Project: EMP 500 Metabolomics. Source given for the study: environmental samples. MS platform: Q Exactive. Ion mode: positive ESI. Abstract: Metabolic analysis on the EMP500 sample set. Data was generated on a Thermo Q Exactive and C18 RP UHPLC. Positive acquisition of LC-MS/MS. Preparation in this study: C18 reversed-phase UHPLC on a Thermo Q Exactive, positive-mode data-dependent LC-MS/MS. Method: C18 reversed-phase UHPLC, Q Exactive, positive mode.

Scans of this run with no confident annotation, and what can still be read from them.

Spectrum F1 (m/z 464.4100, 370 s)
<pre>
429.3735=100 [C29H49O2+ (H2O + NH3 lost)]
411.3632=27 [C29H47O+ (2 H2O + NH3 lost)]
109.1014=26 [C8H13+]
139.0760=24 [C8H11O2+]
57.0704=23 [C4H9+]
81.0701=22 [C6H9+]
95.0857=20 [C7H11+]
69.0702=13 [C5H9+]
85.1014=12 [C6H13+]
97.1012=11 [C7H13+]
107.0853=11 [C8H11+]
133.1016=11
289.2160=11
127.0754=11 [C7H11O2+]
</pre>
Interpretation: Ion formula probably C29H54NO3+.
Candidates for C29H50O3 [M+NH4]+, with the chance of each: Tocopherylquinone, CC1=C(C)C(=O)C(CCC(C)(O)CCCC(C)CCCC(C)CCCC(C)C)=C(C)C1=O 10% | not listed 90%

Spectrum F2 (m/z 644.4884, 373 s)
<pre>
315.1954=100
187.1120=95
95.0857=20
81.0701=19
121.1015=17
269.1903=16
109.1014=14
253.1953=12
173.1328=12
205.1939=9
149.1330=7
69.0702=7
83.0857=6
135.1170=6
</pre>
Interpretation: Tentative formulas, best first: C39H66NO6+ 0.73. Under C39H66NO6+: assigned ions: 315.1954 C20H27O3+, 269.1903 C19H25O+, 253.1953 C19H25+, 187.1120 C13H15O+, 173.1328 C13H17+, 149.1330 C11H17+, 109.1014 C8H13+, 95.0857 C7H11+, 83.0857 C6H11+, 81.0701 C6H9+, 69.0702 C5H9+.

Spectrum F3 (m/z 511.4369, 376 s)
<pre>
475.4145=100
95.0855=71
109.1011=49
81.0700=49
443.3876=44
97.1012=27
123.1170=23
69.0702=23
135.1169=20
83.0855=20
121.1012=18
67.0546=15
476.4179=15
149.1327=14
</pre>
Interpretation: Tentative formulas, best first: C31H59O5+ 0.70. The first would be C31H58O5 as [M+H]+. Under C31H59O5+: fragment formulas: 475.4145 C31H55O3+, 443.3876 C30H51O2+, 149.1327 C11H17+, 123.1170 C9H15+, 109.1011 C8H13+, 97.1012 C7H13+, 95.0855 C7H11+, 83.0855 C6H11+, 81.0700 C6H9+, 69.0702 C5H9+, 67.0546 C5H7+.

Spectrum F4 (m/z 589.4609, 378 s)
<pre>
173.1325=100 [C13H17+]
255.2102=38 [C19H27+]
81.0701=37 [C6H9+]
133.1013=36
109.1011=26 [C8H13+]
159.1167=18
95.0858=15 [C7H11+]
135.1176=14
283.2061=13 [C20H27O+]
147.1174=13
185.1330=13 [C14H17+]
121.1017=12
137.1329=12 [C10H17+]
149.1333=12 [C11H17+]
</pre>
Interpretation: Ion C40H61O3+, likely [M+H]+ of C40H60O3; structure open.
Candidates for C40H60O3 [M+H]+, with the chance of each: CC(C)c1ccc2c(c1)CCC1C(C)(C(=O)OCC3(O)CC45CCC6C(C)(C)CCCC6(C)C4CCC3C5)CCCC21C (in silico) 15% | not listed 85%

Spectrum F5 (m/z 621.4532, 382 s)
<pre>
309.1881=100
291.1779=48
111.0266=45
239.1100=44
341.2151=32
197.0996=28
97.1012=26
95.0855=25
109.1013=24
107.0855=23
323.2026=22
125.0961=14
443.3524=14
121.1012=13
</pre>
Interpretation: Tentative formulas, best first: C37H65O5S+ 0.19. Small ions: 109.1013 C8H13+, 107.0855 C8H11+, 97.1012 C7H13+, 95.0855 C7H11+.

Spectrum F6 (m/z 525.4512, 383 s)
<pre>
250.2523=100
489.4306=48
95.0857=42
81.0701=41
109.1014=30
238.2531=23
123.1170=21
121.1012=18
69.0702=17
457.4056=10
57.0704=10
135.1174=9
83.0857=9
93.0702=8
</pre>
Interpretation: Losses from the precursor: 2 H2O to 489.4306. Small ions: 123.1170 C9H15+, 109.1014 C8H13+, 95.0857 C7H11+, 93.0702 C7H9+, 83.0857 C6H11+, 81.0701 C6H9+, 69.0702 C5H9+, 57.0704 C4H9+.

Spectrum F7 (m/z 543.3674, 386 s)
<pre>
481.3688=100 [C32H49O3+ (CH2O3 lost)]
477.4332=49
95.0855=47 [C7H11+]
445.4066=40
81.0701=32 [C6H9+]
109.1013=31 [C8H13+]
121.1013=27
147.1168=24
135.1168=24
123.1168=21 [C9H15+]
107.0858=19 [C8H11+]
149.1326=13 [C11H17+]
97.1012=13 [C7H13+]
173.1330=13 [C13H17+]
</pre>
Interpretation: Ion formula probably C33H51O6+.

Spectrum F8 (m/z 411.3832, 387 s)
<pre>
81.0702=100 [C6H9+]
299.2587=91 [C18H35O3+]
71.0859=89 [C5H11+]
57.0705=81 [C4H9+]
83.0857=75 [C6H11+]
141.1275=56 [C9H17O+]
95.0855=54 [C7H11+]
109.1016=54 [C8H13+]
97.1013=49 [C7H13+]
69.0701=27 [C5H9+]
263.2362=23
111.1166=23 [C8H15+]
93.0701=22 [C7H9+]
147.1175=20
</pre>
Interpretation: Ion C26H51O3+, likely [M+H]+ of C26H50O3; structure open.
